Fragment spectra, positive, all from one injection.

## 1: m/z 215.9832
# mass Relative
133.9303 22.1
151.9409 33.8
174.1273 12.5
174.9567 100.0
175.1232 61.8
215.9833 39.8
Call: Reads as inorganic or metal-containing ion. Retention 1145 s.

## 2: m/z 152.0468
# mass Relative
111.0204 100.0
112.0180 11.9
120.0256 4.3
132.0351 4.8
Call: Formula candidates: C4H11NO3P+, score 0.27. Retention 1150 s.

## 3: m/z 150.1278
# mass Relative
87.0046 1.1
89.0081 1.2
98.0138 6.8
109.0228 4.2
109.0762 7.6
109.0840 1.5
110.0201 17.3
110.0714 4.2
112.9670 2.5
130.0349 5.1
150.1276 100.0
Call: Ion formula probably C10H16N+. The call may need more than this one scan. Retention 1160 s.

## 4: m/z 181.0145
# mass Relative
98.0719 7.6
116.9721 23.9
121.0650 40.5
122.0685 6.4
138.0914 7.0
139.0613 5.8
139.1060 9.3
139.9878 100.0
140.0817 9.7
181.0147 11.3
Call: Not annotated. Retention 1162 s.

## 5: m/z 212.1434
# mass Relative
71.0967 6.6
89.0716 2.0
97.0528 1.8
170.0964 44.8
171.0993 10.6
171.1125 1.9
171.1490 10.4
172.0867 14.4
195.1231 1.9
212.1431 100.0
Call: Likely formula C15H17N ([M+H]+, ion C15H18N+). Retention 1168 s.
Ranked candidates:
pronethalol, CC(C)NCC(O)c1ccc2ccccc2c1 as [M+H-H2O]+ (0.14)
N-phenyl-4-propan-2-ylaniline, CC(C)c1ccc(Nc2ccccc2)cc1 as [M+H]+ (0.04)
none of these (0.82)
Peaks:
m/z 170.0964 C12H12N+ (loss of C3H6)
m/z 212.1431 precursor

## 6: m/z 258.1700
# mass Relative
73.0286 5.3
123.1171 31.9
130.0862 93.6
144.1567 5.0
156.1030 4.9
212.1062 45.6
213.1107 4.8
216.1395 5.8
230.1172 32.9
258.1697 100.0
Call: Low-mass fragments fit 123.1171 C9H15+, 73.0286 C3H5O2+. Retention 1168 s.

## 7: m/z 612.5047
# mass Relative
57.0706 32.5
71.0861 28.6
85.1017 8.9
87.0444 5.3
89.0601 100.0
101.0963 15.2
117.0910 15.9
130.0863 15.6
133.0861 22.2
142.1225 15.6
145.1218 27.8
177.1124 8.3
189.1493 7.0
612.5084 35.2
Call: Tentatively CCCCCCCCCCCCOCCOCCOCCOCCOCCOCCOCCOCCOCCCC or a related isomer (C32H66O9, [M+NH4]+). Class: Organooxygen compounds. Retention 1171 s.
Ranked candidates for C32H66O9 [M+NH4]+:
CCCCCCCCCCCCOCCOCCOCCOCCOCCOCCOCCOCCOCCCC (0.64)
CCCCCCCCCCCCCCCCOCCOCCOCCOCCOCCOCCOCCOCCO (0.04)
none of these (0.32)
Peaks:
m/z 57.0706 C4H9+
m/z 71.0861 C5H11+
m/z 85.1017 C6H13+
m/z 87.0444 C4H7O2+
m/z 101.0963 C6H13O+
m/z 117.0910 C6H13O2+
m/z 145.1218 C8H17O2+
m/z 189.1493 C10H21O3+
m/z 612.5084 precursor

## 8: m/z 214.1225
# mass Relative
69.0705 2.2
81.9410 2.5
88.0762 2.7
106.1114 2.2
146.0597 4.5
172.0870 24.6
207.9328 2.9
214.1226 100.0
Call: Ion formula probably C14H16NO+. Retention 1177 s.

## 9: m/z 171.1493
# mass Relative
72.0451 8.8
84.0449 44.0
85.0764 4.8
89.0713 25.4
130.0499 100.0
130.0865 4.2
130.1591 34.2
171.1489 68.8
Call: Ion formula probably C9H19N2O+. Retention 1178 s.

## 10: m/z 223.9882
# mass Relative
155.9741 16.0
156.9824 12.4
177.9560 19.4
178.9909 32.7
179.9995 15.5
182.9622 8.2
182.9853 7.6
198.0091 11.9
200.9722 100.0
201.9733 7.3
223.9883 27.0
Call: Reads as inorganic or metal-containing ion. Retention 1181 s.

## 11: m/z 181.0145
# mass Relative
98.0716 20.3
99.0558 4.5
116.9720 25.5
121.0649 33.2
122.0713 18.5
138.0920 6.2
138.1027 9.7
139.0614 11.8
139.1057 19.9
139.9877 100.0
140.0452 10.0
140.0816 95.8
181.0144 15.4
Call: No confident match or formula. Retention 1183 s.

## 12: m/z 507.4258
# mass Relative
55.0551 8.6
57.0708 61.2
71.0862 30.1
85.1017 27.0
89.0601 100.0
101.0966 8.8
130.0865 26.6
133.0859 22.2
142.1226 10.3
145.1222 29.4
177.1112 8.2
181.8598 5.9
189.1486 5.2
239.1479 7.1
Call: Tentatively CCCCCCCCCCCCOCCOCCOCCOCCOCCOCCOCCCC or a related isomer (C28H58O7, [M+H]+). Retention 1188 s.
Ranked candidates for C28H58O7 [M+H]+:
CCCCCCCCCCCCOCCOCCOCCOCCOCCOCCOCCCC (0.53)
CCCCCCCCCCCCCCCCOCCOCCOCCOCCOCCOCCO (0.15)
none of these (0.32)
Peaks:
m/z 55.0551 C4H7+
m/z 57.0708 C4H9+
m/z 71.0862 C5H11+
m/z 85.1017 C6H13+
m/z 101.0966 C6H13O+
m/z 145.1222 C8H17O2+
m/z 189.1486 C10H21O3+
m/z 239.1479 C10H23O6+

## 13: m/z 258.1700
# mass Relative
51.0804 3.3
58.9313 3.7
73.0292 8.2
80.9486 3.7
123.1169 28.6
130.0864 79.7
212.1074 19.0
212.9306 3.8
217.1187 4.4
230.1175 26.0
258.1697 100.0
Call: Low-mass fragments fit 130.0864 C6H12NO2+, 123.1169 C9H15+, 73.0292 C3H5O2+. Retention 1190 s.

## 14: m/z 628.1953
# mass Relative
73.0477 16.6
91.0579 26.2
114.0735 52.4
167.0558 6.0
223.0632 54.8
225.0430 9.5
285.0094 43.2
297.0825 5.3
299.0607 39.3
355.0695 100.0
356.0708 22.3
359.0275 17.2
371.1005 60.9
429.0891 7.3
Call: Reads as siloxane background ion. Retention 1193 s.

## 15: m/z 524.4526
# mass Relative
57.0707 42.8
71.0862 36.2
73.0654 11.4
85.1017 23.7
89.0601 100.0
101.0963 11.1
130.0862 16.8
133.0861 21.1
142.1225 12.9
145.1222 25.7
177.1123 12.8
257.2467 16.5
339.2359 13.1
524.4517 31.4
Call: Tentatively CCCCCCCCCCCCOCCOCCOCCOCCOCCOCCOCCCC or a related isomer (C28H58O7, [M+NH4]+). Retention 1195 s.
Ranked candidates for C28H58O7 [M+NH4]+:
CCCCCCCCCCCCOCCOCCOCCOCCOCCOCCOCCCC (0.69)
none of these (0.31)
Peaks:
m/z 57.0707 C4H9+
m/z 71.0862 C5H11+
m/z 73.0654 C4H9O+
m/z 85.1017 C6H13+
m/z 101.0963 C6H13O+
m/z 145.1222 C8H17O2+
m/z 257.2467 C16H33O2+
m/z 339.2359 C16H35O7+
m/z 524.4517 precursor

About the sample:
Listed for the study as a whole: Maribacter ulvicola strain DSM 15366, Algoriphagus sp. PR1, Zobellia uliginosa, Labrenzia sp. 011
Medium: marine broth
Extract: SPE with methanol steps (20, 50, 100%)
Study: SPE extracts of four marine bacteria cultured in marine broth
